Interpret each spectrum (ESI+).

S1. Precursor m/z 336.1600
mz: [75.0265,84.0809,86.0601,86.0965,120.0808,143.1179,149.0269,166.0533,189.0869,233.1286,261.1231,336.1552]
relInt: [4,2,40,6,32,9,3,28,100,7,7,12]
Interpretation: By mass alone: 143.1179 C7H15N2O+, 120.0808 C8H10N+, 86.0965 C5H12N+, 86.0601 C4H8NO+. Retention 33 s.

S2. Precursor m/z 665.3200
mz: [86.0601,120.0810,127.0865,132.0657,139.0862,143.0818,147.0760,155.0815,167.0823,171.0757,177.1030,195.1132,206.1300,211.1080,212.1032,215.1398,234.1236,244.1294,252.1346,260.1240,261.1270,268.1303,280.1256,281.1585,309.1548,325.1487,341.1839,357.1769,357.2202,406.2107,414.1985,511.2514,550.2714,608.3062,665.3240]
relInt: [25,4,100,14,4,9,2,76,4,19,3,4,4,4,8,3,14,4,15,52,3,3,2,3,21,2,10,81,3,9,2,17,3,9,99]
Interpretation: By mass alone: 155.0815 C7H11N2O2+, 143.0818 C6H11N2O2+, 132.0657 C5H10NO3+, 127.0865 C6H11N2O+, 86.0601 C4H8NO+. Retention 87 s.

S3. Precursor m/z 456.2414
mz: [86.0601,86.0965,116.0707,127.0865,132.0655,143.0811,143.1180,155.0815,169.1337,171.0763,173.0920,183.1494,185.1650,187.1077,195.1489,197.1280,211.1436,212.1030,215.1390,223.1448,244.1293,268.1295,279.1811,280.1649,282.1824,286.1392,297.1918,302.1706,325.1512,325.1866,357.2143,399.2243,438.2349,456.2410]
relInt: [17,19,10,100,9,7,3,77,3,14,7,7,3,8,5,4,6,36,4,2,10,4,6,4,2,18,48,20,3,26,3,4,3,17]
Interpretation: By mass alone: 173.0920 C7H13N2O3+, 171.0763 C7H11N2O3+, 155.0815 C7H11N2O2+, 143.0811 C6H11N2O2+, 132.0655 C5H10NO3+, 127.0865 C6H11N2O+, 116.0707 C5H10NO2+, 86.0965 C5H12N+, 86.0601 C4H8NO+. Retention 103 s.

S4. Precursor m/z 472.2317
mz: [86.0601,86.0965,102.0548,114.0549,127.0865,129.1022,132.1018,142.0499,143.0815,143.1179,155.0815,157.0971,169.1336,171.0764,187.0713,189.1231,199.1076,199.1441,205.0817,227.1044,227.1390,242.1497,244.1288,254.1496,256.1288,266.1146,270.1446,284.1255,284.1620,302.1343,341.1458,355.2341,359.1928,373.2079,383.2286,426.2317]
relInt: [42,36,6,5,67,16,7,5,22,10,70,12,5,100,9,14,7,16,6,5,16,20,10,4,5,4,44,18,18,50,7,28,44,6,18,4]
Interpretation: By mass alone: 171.0764 C7H11N2O3+, 157.0971 C7H13N2O2+, 155.0815 C7H11N2O2+, 143.1179 C7H15N2O+, 143.0815 C6H11N2O2+, 142.0499 C6H8NO3+, 132.1018 C6H14NO2+, 129.1022 C6H13N2O+, 127.0865 C6H11N2O+, 114.0549 C5H8NO2+, 102.0548 C4H8NO2+, 86.0965 C5H12N+, 86.0601 C4H8NO+. Retention 104 s.

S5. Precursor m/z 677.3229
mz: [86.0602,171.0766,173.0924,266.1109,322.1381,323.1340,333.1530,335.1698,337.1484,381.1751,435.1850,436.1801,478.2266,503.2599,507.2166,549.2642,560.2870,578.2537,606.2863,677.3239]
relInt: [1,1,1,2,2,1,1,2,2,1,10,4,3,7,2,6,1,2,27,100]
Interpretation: Ion C28H46N8NaO10+, likely [M+Na]+ of C28H46N8O10; structure open. This ion alone may not settle the call. Retention 109 s.
Peaks:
- 266.1109 = C10H17N3NaO4+
- 578.2537 = C23H37N7NaO9+ (C5H9NO lost)
- 677.3239 = C28H46N8NaO10+ (precursor)

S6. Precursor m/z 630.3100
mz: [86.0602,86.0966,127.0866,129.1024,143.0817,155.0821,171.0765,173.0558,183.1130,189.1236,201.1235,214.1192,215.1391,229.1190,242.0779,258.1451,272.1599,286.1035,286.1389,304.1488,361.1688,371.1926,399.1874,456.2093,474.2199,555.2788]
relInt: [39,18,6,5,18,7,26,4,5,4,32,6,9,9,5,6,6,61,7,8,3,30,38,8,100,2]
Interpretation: Ion formula probably C26H44N7O11+. Retention 111 s.
Peaks:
- 86.0602 = C4H8NO+
- 86.0966 = C5H12N+
- 127.0866 = C6H11N2O+
- 129.1024 = C6H13N2O+
- 143.0817 = C6H11N2O2+
- 155.0821 = C7H11N2O2+
- 171.0765 = C7H11N2O3+
- 183.1130 = C9H15N2O2+
- 201.1235 = C9H17N2O3+
- 214.1192 = C9H16N3O3+
- 215.1391 = C10H19N2O3+
- 258.1451 = C11H20N3O4+
- 272.1599 = C12H22N3O4+
- 286.1035 = C11H16N3O6+
- 456.2093 = C19H30N5O8+
- 474.2199 = C19H32N5O9+

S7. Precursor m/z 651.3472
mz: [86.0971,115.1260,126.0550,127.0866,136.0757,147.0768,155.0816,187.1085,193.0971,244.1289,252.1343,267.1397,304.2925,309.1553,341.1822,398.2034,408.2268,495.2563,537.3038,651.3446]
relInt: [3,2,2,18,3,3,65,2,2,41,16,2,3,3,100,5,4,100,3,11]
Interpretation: By mass alone: 155.0816 C7H11N2O2+, 127.0866 C6H11N2O+. Formula candidates: C32H48N6NaO7+, score 0.13. Retention 115 s.

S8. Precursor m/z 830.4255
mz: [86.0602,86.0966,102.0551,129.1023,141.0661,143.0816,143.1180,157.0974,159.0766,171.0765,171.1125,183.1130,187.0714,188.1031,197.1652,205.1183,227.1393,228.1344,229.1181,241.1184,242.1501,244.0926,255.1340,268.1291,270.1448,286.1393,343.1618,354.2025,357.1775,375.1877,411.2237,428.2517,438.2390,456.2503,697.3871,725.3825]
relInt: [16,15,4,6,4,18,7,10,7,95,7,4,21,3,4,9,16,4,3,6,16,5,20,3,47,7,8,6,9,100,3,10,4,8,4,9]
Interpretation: Ion formula probably C35H60N9O14+. Retention 135 s.
Peaks:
- 86.0602 = C4H8NO+
- 86.0966 = C5H12N+
- 102.0551 = C4H8NO2+
- 129.1023 = C6H13N2O+
- 141.0661 = C6H9N2O2+
- 143.0816 = C6H11N2O2+
- 143.1180 = C7H15N2O+
- 157.0974 = C7H13N2O2+
- 159.0766 = C6H11N2O3+
- 171.0765 = C7H11N2O3+
- 171.1125 = C8H15N2O2+
- 187.0714 = C7H11N2O4+
- 205.1183 = C8H17N2O4+
- 227.1393 = C11H19N2O3+
- 228.1344 = C10H18N3O3+
- 241.1184 = C11H17N2O4+
- 242.1501 = C11H20N3O3+
- 244.0926 = C9H14N3O5+
- 255.1340 = C12H19N2O4+
- 270.1448 = C12H20N3O4+
- 286.1393 = C12H20N3O5+
- 725.3825 = C32H53N8O11+

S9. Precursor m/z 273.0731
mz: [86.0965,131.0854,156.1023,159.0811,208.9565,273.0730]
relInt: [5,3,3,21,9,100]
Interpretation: By mass alone: 131.0854 C10H11+, 86.0965 C5H12N+. Retention 141 s.

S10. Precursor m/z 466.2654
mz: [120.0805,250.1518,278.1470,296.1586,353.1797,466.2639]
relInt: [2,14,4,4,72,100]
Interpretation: Ion formula probably C22H36N5O6+. This ion alone may not settle the call. Retention 143 s.

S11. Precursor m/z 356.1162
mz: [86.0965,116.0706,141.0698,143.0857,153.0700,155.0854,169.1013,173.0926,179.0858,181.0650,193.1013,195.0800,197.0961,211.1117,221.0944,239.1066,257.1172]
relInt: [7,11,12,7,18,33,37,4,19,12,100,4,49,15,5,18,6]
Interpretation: By mass alone: 169.1013 C13H13+, 155.0854 C12H11+, 143.0857 C11H11+, 141.0698 C11H9+, 116.0706 C5H10NO2+, 86.0965 C5H12N+. Retention 155 s.

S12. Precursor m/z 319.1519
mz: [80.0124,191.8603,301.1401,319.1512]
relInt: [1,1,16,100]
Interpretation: Ion formula probably C16H24NaO5+. Retention 160 s.
Peaks:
- 301.1401 = C16H22NaO4+ (H2O lost)
- 319.1512 = C16H24NaO5+ (precursor)

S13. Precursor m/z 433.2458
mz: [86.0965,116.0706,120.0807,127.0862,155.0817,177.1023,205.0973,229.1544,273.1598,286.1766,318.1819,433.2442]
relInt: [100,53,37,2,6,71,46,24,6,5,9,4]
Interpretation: Ion C22H33N4O5+, likely [M+H]+ of C22H32N4O5; structure open. This ion alone may not settle the call. Retention 162 s.
Peaks:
- 86.0965 = C5H12N+
- 116.0706 = C5H10NO2+
- 120.0807 = C8H10N+
- 155.0817 = C7H11N2O2+
- 177.1023 = C10H13N2O+
- 205.0973 = C11H13N2O2+
- 229.1544 = C11H21N2O3+
- 273.1598 = C16H21N2O2+
- 286.1766 = C13H24N3O4+
- 318.1819 = C17H24N3O3+
- 433.2442 = C22H33N4O5+ (precursor)

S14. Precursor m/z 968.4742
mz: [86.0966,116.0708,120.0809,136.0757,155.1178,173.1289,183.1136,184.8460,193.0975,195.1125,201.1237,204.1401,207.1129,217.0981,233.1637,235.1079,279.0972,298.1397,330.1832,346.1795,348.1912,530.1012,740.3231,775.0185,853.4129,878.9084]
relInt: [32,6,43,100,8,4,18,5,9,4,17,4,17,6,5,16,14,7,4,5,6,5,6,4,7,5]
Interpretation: By mass alone: 155.1178 C8H15N2O+, 136.0757 C8H10NO+, 120.0809 C8H10N+, 116.0708 C5H10NO2+, 86.0966 C5H12N+. Retention 190 s.

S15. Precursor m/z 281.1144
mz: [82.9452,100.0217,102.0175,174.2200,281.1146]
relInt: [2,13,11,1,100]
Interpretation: The ion is C16H18NaO3+. This ion alone may not settle the call. Retention 247 s.

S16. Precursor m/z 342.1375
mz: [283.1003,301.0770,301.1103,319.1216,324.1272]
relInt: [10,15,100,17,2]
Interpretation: Formula candidates: C16H24NO5S+, score 0.56. Top candidate: [M+H]+ of C16H23NO5S. Assuming C16H24NO5S+: peaks explained: 301.1103 C14H21O5S+, 283.1003 C14H19O4S+. Retention 248 s.

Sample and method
Sample origin: Pseudomonas sp. 1606
Acquired on: Q Exactive
Preparation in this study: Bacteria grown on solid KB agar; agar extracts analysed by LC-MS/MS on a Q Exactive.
Time: 48 h
Study: Pseud Bac interaction
MassIVE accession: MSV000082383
